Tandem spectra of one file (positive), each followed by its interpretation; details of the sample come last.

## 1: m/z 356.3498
Big peaks (>50%): [338.3401 [C22H44NO+]]
Mid-size peaks (15-50%): [81.0695 [C6H9+] 83.0851 [C6H11+] 95.0850 [C7H11+] 97.1006 [C7H13+] 109.1005 [C8H13+] 111.1159 [C8H15+] 121.1002 [C9H13+] 135.1160 [C10H15+] 149.1315 [C11H17+] 303.3023 [C22H39+] 310.3076 [C20H40NO+] 321.2767 321.3136 [C22H41O+]]
-> Tentative composition C22H46NO2+. Eluted at 659 s.

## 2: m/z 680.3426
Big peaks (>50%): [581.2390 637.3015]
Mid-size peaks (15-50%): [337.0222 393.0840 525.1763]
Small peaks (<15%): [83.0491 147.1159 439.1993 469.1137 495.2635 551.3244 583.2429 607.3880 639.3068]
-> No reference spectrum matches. No confident formula. Eluted at 659 s.

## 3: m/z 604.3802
Big peaks (>50%): [177.1261 [C12H17O+ from *Cc1cc(C)c(O)c(C(C)(C)C)c1] 207.1002 [C12H15O3+] 263.1624 [C16H23O3+ from *CCOC(=O)CCc1cc(C)c(O)c(C(C)(C)C)c1]]
Mid-size peaks (15-50%): [87.0435 [C4H7O2+] 121.0639 [C8H9O+]]
Small peaks (<15%): [163.0742 [C10H11O2+] 219.1366 [C14H19O2+ from *C(=O)CCc1cc(C)c(O)c(C(C)(C)C)c1] 475.2296]
-> Likely Cc1cc(CCC(=O)OCCOCCOCCOC(=O)CCc2cc(C)c(O)c(C(C)(C)C)c2)cc(C(C)(C)C)c1O (C34H50O8, [M+NH4]+). Likely class: Benzene and substituted derivatives. Eluted at 660 s.
Candidates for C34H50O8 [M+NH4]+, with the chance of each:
  Cc1cc(CCC(=O)OCCOCCOCCOC(=O)CCc2cc(C)c(O)c(C(C)(C)C)c2)cc(C(C)(C)C)c1O, p=0.85
  not listed, p=0.15

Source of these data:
Mass spectrometer: Q Exactive
Run type: blank
Project: IIN - MART2018 Sea Spray Aerosol
